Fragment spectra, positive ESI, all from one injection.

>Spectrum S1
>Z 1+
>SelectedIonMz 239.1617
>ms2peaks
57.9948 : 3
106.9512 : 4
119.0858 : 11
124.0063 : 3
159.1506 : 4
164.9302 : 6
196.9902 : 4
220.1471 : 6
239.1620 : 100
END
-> Tentative composition C12H24NaO3+. Another ion of the same compound would help confirm this. Retention 3.3 min.

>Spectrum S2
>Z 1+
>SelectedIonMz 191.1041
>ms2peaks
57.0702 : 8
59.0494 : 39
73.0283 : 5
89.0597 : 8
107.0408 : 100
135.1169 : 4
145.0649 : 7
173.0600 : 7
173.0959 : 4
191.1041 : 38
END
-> Tentative composition C10H16NaO2+. This scan alone may not settle the call. Some main peaks are unassigned, so the spectrum may be mixed. Retention 3.3 min.

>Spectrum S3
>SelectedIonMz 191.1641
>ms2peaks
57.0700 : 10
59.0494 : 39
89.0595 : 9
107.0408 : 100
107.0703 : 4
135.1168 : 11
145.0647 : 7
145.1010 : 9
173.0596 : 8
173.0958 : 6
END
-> Tentative composition C10H23O3+. Retention 3.3 min.

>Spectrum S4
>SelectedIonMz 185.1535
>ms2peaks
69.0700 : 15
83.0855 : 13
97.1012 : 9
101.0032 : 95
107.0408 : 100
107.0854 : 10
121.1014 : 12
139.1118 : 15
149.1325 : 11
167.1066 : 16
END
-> C11H21O2+; most likely C11H20O2 as [M+H]+. No structure assigned. Retention 3.3 min.

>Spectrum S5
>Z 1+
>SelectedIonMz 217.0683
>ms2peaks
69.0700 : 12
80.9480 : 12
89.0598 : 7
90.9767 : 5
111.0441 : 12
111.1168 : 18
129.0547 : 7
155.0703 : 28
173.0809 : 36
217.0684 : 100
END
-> Tentative composition C7H14NaO6+. Another ion of the same compound would help confirm this. Retention 3.4 min.

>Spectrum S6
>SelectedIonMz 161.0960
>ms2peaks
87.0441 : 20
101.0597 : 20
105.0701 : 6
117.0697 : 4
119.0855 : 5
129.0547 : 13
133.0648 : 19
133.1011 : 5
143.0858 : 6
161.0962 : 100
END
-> The ion is C11H13O+. This scan alone may not settle the call. Retention 3.4 min.

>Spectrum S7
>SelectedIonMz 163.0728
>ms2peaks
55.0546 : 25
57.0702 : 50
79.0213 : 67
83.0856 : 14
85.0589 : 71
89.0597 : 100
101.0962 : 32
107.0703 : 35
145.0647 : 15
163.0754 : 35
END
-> C10H11O2+; most likely C10H10O2 as [M+H]+. No structure assigned. Retention 3.4 min.

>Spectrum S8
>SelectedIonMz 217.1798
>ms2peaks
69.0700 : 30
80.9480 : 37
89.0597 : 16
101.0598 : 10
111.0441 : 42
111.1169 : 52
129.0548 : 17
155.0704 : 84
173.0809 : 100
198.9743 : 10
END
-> Tentative composition C12H25O3+. Retention 3.4 min.

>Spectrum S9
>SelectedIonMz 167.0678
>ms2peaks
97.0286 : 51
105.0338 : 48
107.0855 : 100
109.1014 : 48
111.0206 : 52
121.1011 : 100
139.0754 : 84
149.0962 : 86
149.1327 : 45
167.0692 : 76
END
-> Small ions: 97.0286 C5H5O2+. No formula scored well. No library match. Retention 3.4 min.

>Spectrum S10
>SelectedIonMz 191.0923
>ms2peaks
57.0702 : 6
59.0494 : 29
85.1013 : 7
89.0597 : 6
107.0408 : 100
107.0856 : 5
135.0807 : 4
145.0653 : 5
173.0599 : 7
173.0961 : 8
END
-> Precursor loses C5H8O4 to 59.0494. Small ions: 89.0597 C4H9O2+, 85.1013 C6H13+, 59.0494 C3H7O+, 57.0702 C4H9+. No formula scored well. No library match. Retention 3.4 min.

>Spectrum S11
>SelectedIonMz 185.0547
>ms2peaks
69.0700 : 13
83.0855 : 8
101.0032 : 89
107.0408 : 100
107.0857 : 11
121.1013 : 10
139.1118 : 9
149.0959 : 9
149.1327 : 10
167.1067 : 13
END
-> No formula scored well. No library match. Retention 3.4 min.

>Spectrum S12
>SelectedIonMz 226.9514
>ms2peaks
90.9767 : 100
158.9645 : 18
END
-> Reads as salt cluster ion (C3H3O6Na4+). (p = 0.97). Retention 3.4 min.

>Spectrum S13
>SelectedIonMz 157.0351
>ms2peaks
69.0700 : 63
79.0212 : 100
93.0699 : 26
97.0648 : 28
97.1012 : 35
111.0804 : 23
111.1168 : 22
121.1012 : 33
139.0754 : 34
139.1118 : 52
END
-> Tentative composition C4H13O2S2+. Some main peaks are unassigned, so the spectrum may be mixed. Retention 3.4 min.

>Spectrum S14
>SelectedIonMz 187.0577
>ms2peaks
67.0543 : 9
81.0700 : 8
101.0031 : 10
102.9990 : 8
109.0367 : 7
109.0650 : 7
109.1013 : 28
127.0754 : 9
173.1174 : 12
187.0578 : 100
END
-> Tentative composition C6H12NaO5+. Another ion of the same compound would help confirm this. Retention 3.4 min.

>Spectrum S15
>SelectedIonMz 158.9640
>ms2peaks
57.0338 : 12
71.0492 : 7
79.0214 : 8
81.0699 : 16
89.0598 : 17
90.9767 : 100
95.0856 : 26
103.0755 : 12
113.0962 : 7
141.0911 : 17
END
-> No formula scored well. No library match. Retention 3.4 min.

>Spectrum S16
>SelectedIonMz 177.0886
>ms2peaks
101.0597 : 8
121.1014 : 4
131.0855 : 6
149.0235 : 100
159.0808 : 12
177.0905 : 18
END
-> The ion is C9H14NaO2+. Another ion of the same compound would help confirm this. Some main peaks are unassigned, so the spectrum may be mixed. Retention 3.4 min.

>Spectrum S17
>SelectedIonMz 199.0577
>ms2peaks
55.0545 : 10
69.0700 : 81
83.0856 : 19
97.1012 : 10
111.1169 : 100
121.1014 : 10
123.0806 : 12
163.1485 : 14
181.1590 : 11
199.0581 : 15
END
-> Tentative composition C7H12NaO5+. Retention 3.5 min.

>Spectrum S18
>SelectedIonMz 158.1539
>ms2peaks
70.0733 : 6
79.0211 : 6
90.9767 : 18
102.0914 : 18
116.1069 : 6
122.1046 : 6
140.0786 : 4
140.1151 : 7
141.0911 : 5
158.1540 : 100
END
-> Tentative composition C9H20NO+. Retention 3.5 min.

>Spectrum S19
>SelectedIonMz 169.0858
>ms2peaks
81.0699 : 33 "C6H9+"
85.0589 : 58
93.0700 : 27 "C7H9+"
95.0856 : 30 "C7H11+"
107.0855 : 100 "C8H11+"
109.0649 : 28 "C7H9O+"
109.1013 : 40
123.1168 : 58
133.1012 : 26
151.1119 : 59
END
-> C9H13O3+; most likely C9H12O3 as [M+H]+. No structure assigned. (p = 0.75). Retention 3.5 min.

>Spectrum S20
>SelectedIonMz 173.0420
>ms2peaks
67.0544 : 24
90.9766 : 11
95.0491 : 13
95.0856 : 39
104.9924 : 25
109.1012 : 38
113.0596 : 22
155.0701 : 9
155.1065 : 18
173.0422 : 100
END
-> No formula scored well. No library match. Retention 3.5 min.

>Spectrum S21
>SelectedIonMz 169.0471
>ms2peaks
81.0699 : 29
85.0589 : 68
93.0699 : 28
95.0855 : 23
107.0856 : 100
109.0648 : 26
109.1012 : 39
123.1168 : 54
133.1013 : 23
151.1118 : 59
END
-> Tentative composition C6H10NaO4+. This scan alone may not settle the call. Some main peaks are unassigned, so the spectrum may be mixed. Retention 3.5 min.

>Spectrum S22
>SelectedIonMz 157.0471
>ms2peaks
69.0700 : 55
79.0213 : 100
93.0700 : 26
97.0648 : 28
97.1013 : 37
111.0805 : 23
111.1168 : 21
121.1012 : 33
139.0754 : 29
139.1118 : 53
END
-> Tentative composition C5H10NaO4+. Some main peaks are unassigned, so the spectrum may be mixed. Retention 3.5 min.

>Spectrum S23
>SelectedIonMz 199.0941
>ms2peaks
57.0702 : 13 "C4H9+"
69.0700 : 90 "C5H9+"
83.0855 : 23 "C6H11+"
97.1012 : 17 "C7H13+"
111.1168 : 100
121.1012 : 15
123.0807 : 11 "C8H11O+"
163.1480 : 22
181.1592 : 15
199.0943 : 43 "C8H16NaO4+ (precursor)"
END
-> Tentative composition C8H16NaO4+. (p = 0.77). Retention 3.5 min.

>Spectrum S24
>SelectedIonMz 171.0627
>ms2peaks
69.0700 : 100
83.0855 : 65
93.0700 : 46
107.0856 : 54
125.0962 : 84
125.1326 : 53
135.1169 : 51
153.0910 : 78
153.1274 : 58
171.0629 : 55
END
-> C6H12NaO4+; most likely C6H12O4 as [M+Na]+. No structure assigned. Retention 3.5 min.

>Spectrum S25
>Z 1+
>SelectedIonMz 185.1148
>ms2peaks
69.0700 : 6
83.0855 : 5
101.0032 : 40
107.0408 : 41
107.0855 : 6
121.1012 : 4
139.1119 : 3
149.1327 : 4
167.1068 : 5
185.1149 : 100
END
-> Tentative composition C8H18NaO3+. Retention 3.6 min.

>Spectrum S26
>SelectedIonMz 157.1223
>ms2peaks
69.0700 : 55 "C5H9+"
79.0212 : 100
93.0699 : 23 "C7H9+"
97.0648 : 23 "C6H9O+"
97.1012 : 32 "C7H13+"
111.0804 : 25 "C7H11O+"
111.1168 : 19 "C8H15+"
121.1012 : 26
139.0755 : 29
139.1118 : 50 "C9H15O+"
END
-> C9H17O2+; most likely C9H16O2 as [M+H]+. No structure assigned. (p = 0.95). Retention 3.6 min.
Structure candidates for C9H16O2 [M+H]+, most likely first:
  Delta-nonalactone, CCCCC1CCCC(=O)O1 0.10
  none of these 0.90

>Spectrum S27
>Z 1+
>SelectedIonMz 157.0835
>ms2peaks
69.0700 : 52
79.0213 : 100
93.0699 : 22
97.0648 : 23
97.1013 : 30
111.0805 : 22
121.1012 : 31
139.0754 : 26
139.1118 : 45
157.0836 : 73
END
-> C6H14NaO3+; most likely C6H14O3 as [M+Na]+. No structure assigned. Some main peaks are unassigned, so the spectrum may be mixed. Retention 3.6 min.

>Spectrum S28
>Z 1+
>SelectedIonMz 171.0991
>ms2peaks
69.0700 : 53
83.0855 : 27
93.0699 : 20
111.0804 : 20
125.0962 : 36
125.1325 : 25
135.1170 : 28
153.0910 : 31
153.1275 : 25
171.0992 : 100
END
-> No formula scored well. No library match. Retention 3.6 min.

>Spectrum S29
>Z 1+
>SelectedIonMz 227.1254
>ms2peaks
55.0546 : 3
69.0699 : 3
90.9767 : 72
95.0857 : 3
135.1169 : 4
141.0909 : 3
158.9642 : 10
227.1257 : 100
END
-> The ion is C10H20NaO4+. Another ion of the same compound would help confirm this. Retention 3.6 min.

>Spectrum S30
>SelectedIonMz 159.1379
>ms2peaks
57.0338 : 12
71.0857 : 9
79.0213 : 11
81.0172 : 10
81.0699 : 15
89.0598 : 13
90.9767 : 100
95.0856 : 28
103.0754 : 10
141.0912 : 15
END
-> C9H19O2+; most likely C9H18O2 as [M+H]+. No structure assigned. Retention 3.6 min.

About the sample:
Source given for the study: environmental samples
Method: laboratory 24
Material: algae extract
Extract: PPL solid-phase extraction
Data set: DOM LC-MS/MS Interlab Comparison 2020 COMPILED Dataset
